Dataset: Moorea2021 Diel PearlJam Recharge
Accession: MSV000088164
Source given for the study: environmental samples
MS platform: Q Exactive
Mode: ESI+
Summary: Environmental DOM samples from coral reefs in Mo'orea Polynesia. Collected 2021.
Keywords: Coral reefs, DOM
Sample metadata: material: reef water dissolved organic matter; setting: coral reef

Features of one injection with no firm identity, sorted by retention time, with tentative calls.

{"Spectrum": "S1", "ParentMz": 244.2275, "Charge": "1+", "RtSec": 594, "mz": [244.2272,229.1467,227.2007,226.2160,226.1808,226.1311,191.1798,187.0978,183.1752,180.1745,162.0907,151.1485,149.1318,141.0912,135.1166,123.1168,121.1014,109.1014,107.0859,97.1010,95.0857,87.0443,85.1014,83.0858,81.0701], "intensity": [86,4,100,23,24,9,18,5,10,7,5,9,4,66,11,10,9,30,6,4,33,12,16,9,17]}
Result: [M+H]+ of C14H29NO2; a weak lead is N-lauroylethanolamine, CCCCCCCCCCCC(=O)NCCO or something close to it.
Peak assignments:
81.0701 C6H9+
83.0858 C6H11+
85.1014 C6H13+
87.0443 C4H7O2+
95.0857 C7H11+
97.1010 C7H13+
107.0859 C8H11+
109.1014 C8H13+
121.1014 C9H13+
123.1168 C9H15+
149.1318 C11H17+ (loss of C3H13NO2)
151.1485 C11H19+ (loss of C3H11NO2)
180.1745 C12H22N+ (loss of C2H8O2)
183.1752 C12H23O+ (loss of C2H7NO)
191.1798 C14H23+ (loss of 2 H2O + NH3)
226.2160 C14H28NO+ (loss of H2O)
227.2007 C14H27O2+ (loss of NH3)
244.2272 C14H30NO2+ (precursor)

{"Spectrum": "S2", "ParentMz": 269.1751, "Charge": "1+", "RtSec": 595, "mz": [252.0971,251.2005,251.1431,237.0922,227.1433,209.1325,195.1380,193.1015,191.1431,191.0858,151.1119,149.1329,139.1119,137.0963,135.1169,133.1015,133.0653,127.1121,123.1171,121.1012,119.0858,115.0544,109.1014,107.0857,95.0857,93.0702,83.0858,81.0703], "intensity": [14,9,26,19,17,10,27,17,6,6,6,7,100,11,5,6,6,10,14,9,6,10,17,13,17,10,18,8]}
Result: Best ion formula, uncertain: C15H25O4+.
Peak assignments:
81.0703 C6H9+
83.0858 C6H11+
93.0702 C7H9+
95.0857 C7H11+
107.0857 C8H11+
109.1014 C8H13+
115.0544 C9H7+
119.0858 C9H11+
121.1012 C9H13+
123.1171 C9H15+
127.1121 C8H15O+
133.0653 C9H9O+
133.1015 C10H13+
135.1169 C10H15+
137.0963 C9H13O+
139.1119 C9H15O+
149.1329 C11H17+
151.1119 C10H15O+
191.1431 C13H19O+ (loss of C2H6O3)
195.1380 C12H19O2+ (loss of C3H6O2)

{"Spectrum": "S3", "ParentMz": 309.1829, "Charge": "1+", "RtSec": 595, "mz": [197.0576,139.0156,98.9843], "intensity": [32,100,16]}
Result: Best ion formula, uncertain: C14H30O5P+.
Peak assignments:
98.9843 H4O4P+
139.0156 C3H8O4P+
197.0576 C6H14O5P+

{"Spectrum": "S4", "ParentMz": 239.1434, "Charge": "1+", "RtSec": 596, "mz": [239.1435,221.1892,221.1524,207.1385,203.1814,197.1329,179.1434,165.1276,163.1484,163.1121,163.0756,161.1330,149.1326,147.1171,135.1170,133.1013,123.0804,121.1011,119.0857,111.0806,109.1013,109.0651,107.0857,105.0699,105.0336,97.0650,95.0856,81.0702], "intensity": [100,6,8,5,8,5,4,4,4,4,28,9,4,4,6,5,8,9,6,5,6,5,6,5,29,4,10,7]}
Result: Best ion formula, uncertain: C17H19O+.
Peak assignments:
81.0702 C6H9+
95.0856 C7H11+
97.0650 C6H9O+
105.0336 C7H5O+
105.0699 C8H9+
107.0857 C8H11+
109.0651 C7H9O+
109.1013 C8H13+
111.0806 C7H11O+
119.0857 C9H11+
121.1011 C9H13+
123.0804 C8H11O+
133.1013 C10H13+
135.1170 C10H15+
147.1171 C11H15+ (loss of C6H4O)
163.1121 C11H15O+ (loss of C6H4)
197.1329 C15H17+ (loss of C2H2O)
239.1435 C17H19O+ (precursor)

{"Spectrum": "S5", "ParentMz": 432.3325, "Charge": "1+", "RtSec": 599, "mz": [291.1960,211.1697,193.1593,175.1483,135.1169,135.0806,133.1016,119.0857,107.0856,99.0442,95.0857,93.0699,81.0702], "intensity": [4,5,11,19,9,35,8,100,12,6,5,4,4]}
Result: Best ion formula, uncertain: C23H46NO6+. This spectrum alone may not be enough to confirm it.
Peak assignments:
81.0702 C6H9+
93.0699 C7H9+
95.0857 C7H11+
99.0442 C5H7O2+
107.0856 C8H11+
119.0857 C9H11+
133.1016 C10H13+
135.0806 C9H11O+
135.1169 C10H15+
175.1483 C13H19+
193.1593 C13H21O+
211.1697 C13H23O2+

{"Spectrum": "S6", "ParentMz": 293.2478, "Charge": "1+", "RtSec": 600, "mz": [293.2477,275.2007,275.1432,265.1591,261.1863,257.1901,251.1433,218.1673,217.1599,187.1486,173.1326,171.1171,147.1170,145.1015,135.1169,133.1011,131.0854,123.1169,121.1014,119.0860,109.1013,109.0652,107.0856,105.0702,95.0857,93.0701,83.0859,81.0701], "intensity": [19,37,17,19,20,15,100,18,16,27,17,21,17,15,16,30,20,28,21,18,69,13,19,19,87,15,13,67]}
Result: Likely formula C19H32O2 ([M+H]+, ion C19H33O2+). Class: Fatty Acyls.
Peak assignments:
81.0701 C6H9+
83.0859 C6H11+
93.0701 C7H9+
95.0857 C7H11+
105.0702 C8H9+
107.0856 C8H11+
109.0652 C7H9O+
109.1013 C8H13+
119.0860 C9H11+
121.1014 C9H13+
123.1169 C9H15+
131.0854 C10H11+
133.1011 C10H13+
135.1169 C10H15+
145.1015 C11H13+
147.1170 C11H15+
218.1673 C15H22O+•
293.2477 C19H33O2+ (precursor)

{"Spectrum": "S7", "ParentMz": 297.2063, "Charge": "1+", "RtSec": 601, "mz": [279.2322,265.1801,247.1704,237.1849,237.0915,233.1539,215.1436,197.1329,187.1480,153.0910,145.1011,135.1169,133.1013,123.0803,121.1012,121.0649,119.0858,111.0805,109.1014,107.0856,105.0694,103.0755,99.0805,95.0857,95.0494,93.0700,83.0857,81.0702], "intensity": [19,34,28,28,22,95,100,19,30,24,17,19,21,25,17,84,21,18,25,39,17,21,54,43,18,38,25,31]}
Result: Best ion formula, uncertain: C17H29O4+.
Peak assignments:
81.0702 C6H9+
83.0857 C6H11+
93.0700 C7H9+
95.0494 C6H7O+
95.0857 C7H11+
99.0805 C6H11O+
103.0755 C5H11O2+
105.0694 C8H9+
107.0856 C8H11+
109.1014 C8H13+
111.0805 C7H11O+
119.0858 C9H11+
121.0649 C8H9O+
121.1012 C9H13+
123.0803 C8H11O+
133.1013 C10H13+
135.1169 C10H15+
145.1011 C11H13+
153.0910 C9H13O2+
187.1480 C14H19+
197.1329 C15H17+
215.1436 C15H19O+ (loss of C2H10O3)
233.1539 C15H21O2+ (loss of C2H8O2)
237.1849 C15H25O2+ (loss of C2H4O2)
247.1704 C16H23O2+ (loss of CH6O2)
265.1801 C16H25O3+ (loss of CH4O)

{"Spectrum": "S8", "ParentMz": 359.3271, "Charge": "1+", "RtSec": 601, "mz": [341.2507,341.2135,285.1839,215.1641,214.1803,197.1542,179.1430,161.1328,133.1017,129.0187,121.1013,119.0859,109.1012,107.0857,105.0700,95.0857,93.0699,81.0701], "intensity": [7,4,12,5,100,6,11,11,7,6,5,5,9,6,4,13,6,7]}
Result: Best ion formula, uncertain: C20H43N2O3+. This spectrum alone may not be enough to confirm it.
Peak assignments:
81.0701 C6H9+
93.0699 C7H9+
95.0857 C7H11+
105.0700 C8H9+
107.0857 C8H11+
109.1012 C8H13+
119.0859 C9H11+
121.1013 C9H13+
133.1017 C10H13+
161.1328 C12H17+
179.1430 C12H19O+
197.1542 C12H21O2+
214.1803 C12H24NO2+
215.1641 C12H23O3+

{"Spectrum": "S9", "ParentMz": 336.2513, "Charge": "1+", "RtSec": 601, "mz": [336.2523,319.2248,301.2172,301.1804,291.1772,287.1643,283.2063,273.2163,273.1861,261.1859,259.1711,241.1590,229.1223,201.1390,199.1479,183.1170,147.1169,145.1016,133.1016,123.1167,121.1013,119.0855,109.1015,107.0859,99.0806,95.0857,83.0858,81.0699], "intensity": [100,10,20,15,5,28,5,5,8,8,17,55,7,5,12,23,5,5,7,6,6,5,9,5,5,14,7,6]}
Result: Best ion formula, uncertain: C18H35NNaO3+. This ion alone may not settle the call.

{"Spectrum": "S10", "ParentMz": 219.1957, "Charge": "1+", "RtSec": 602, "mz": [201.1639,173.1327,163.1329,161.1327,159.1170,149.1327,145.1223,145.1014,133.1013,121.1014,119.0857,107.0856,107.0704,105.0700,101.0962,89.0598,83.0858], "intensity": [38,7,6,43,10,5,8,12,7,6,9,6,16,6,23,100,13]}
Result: [M+H]+ of C12H26O3; a weak lead is 1-[2-(2-butoxyethoxy)ethoxy]butane, CCCCOCCOCCOCCCC or something close to it. Class: Organooxygen compounds.
Peak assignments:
83.0858 C6H11+
101.0962 C6H13O+
107.0704 C4H11O3+
107.0856 C8H11+
121.1014 C9H13+ (loss of C3H14O3)
145.1223 C8H17O2+ (loss of C4H10O)
149.1327 C11H17+ (loss of CH10O3)
163.1329 C8H19O3+ (loss of C4H8)

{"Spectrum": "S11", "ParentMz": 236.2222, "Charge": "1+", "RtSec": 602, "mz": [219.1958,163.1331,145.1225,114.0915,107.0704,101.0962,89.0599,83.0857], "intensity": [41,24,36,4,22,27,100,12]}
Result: [M+NH4]+ of C12H26O3, probably 1-[2-(2-butoxyethoxy)ethoxy]butane, CCCCOCCOCCOCCCC. Class: Organooxygen compounds.
Peak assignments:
83.0857 C6H11+
101.0962 C6H13O+ (piece *CCOCCCC)
107.0704 C4H11O3+
163.1331 C8H19O3+ (piece *OCCOCCOCCCC)
219.1958 C12H27O3+ (loss of NH3)
Chance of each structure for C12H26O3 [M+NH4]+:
1-[2-(2-butoxyethoxy)ethoxy]butane, CCCCOCCOCCOCCCC: 80%
not listed: 20%

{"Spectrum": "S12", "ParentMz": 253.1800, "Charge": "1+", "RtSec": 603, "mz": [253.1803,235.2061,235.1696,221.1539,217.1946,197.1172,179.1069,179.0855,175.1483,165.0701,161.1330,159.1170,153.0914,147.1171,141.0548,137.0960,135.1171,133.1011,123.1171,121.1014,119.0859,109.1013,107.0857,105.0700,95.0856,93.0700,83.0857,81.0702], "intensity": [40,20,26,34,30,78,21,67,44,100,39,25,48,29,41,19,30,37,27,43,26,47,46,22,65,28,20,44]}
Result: Likely formula C15H24O3 ([M+H]+, ion C15H25O3+).
Peak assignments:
81.0702 C6H9+
83.0857 C6H11+
93.0700 C7H9+
95.0856 C7H11+
105.0700 C8H9+
107.0857 C8H11+
109.1013 C8H13+
119.0859 C9H11+
121.1014 C9H13+
123.1171 C9H15+
133.1011 C10H13+
135.1171 C10H15+
137.0960 C9H13O+
141.0548 C7H9O3+
147.1171 C11H15+
153.0914 C9H13O2+
159.1170 C12H15+ (loss of C3H10O3)
161.1330 C12H17+ (loss of C3H8O3)
175.1483 C13H19+ (loss of C2H6O3)
179.1069 C11H15O2+ (loss of C4H10O)
197.1172 C11H17O3+ (loss of C4H8)
221.1539 C14H21O2+ (loss of CH4O)
235.1696 C15H23O2+ (loss of H2O)
253.1803 C15H25O3+ (precursor)

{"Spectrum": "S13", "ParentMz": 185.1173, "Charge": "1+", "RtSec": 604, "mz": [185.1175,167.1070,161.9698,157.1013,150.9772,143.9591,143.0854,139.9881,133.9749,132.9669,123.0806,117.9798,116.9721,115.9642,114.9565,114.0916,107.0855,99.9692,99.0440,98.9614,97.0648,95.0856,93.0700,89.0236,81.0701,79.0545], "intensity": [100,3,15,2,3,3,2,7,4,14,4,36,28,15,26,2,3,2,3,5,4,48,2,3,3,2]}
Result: Best ion formula, uncertain: C10H17O3+. A better scan would help confirm this.

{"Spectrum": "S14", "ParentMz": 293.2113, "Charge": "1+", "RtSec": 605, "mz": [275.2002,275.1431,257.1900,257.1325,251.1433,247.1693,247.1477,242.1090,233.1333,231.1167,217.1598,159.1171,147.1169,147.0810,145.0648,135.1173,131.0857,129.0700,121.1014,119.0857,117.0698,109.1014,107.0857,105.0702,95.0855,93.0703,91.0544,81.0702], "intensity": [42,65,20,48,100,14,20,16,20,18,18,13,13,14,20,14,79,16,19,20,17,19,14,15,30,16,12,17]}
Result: Composition C18H29O3+; not identified further.
Peak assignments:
81.0702 C6H9+
91.0544 C7H7+
93.0703 C7H9+
95.0855 C7H11+
105.0702 C8H9+
107.0857 C8H11+
109.1014 C8H13+
117.0698 C9H9+
119.0857 C9H11+
121.1014 C9H13+
129.0700 C10H9+
131.0857 C10H11+
135.1173 C10H15+
145.0648 C10H9O+
147.0810 C10H11O+
147.1169 C11H15+
159.1171 C12H15+
217.1598 C15H21O+ (loss of C3H8O2)
247.1693 C16H23O2+ (loss of C2H6O)
257.1900 C18H25O+ (loss of 2 H2O)
275.2002 C18H27O2+ (loss of H2O)

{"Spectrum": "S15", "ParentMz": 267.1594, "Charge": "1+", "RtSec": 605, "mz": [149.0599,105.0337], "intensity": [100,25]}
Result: [M+H]+ of C15H22O4; best candidate, uncertain: 2-(2-butoxyethoxy)ethyl benzoate, CCCCOCCOCCOC(=O)c1ccccc1. Class: Benzene and substituted derivatives.
Peak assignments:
105.0337 C7H5O+
149.0599 C9H9O2+
Chance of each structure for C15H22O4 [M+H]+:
2-(2-butoxyethoxy)ethyl benzoate, CCCCOCCOCCOC(=O)c1ccccc1: 69%
not listed: 31%

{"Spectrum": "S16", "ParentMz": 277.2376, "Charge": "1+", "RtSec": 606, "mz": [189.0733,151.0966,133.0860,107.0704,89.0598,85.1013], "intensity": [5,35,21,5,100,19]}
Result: [M+H]+ of C15H32O4, probably 2-[2-(2-nonoxyethoxy)ethoxy]ethanol, CCCCCCCCCOCCOCCOCCO. Class: Organooxygen compounds.
Peak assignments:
85.1013 C6H13+ (piece *CCCCCC)
107.0704 C4H11O3+ (piece *OCCOCCO)
151.0966 C6H15O4+ (piece *OCCOCCOCCO)
Chance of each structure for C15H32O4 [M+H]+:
2-[2-(2-nonoxyethoxy)ethoxy]ethanol, CCCCCCCCCOCCOCCOCCO: 74%
2-[2-[2-(2-methyloctoxy)ethoxy]ethoxy]ethanol, CCCCCCC(C)COCCOCCOCCO: 3%
not listed: 23%

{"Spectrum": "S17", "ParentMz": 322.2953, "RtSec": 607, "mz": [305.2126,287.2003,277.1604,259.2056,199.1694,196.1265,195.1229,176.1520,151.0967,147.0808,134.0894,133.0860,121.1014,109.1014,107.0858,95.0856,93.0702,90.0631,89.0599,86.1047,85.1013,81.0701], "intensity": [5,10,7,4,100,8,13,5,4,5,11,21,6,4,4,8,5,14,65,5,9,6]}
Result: Best ion formula, uncertain: C17H40NO4+.

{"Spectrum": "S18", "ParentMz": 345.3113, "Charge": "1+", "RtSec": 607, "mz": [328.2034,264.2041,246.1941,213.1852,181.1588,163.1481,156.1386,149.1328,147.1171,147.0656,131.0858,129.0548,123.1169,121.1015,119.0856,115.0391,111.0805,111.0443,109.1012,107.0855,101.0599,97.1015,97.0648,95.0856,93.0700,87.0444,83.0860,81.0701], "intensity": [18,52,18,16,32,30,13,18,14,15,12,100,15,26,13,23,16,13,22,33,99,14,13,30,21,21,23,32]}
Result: Best ion formula, uncertain: C19H41N2O3+. This ion alone may not settle the call.
Peak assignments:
81.0701 C6H9+
83.0860 C6H11+
87.0444 C4H7O2+
93.0700 C7H9+
95.0856 C7H11+
97.0648 C6H9O+
97.1015 C7H13+
101.0599 C5H9O2+
107.0855 C8H11+
109.1012 C8H13+
111.0443 C6H7O2+
111.0805 C7H11O+
115.0391 C5H7O3+
119.0856 C9H11+
121.1015 C9H13+
123.1169 C9H15+
129.0548 C6H9O3+
131.0858 C10H11+
147.1171 C11H15+
149.1328 C11H17+
156.1386 C9H18NO+
163.1481 C12H19+
181.1588 C12H21O+
213.1852 C13H25O2+

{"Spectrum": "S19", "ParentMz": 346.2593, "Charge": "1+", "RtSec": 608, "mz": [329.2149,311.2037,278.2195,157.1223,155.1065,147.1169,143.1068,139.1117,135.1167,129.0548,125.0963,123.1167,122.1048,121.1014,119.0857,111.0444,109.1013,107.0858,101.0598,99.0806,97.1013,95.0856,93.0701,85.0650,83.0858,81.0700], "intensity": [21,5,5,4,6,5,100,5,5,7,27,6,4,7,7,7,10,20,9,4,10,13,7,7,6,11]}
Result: Likely formula C18H32O5 ([M+NH4]+, ion C18H36NO5+).
Peak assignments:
81.0700 C6H9+
83.0858 C6H11+
85.0650 C5H9O+
93.0701 C7H9+
95.0856 C7H11+
97.1013 C7H13+
99.0806 C6H11O+
101.0598 C5H9O2+
107.0858 C8H11+
109.1013 C8H13+
111.0444 C6H7O2+
119.0857 C9H11+
121.1014 C9H13+
123.1167 C9H15+
125.0963 C8H13O+
129.0548 C6H9O3+
135.1167 C10H15+
139.1117 C9H15O+
143.1068 C8H15O2+
147.1169 C11H15+
155.1065 C9H15O2+
157.1223 C9H17O2+
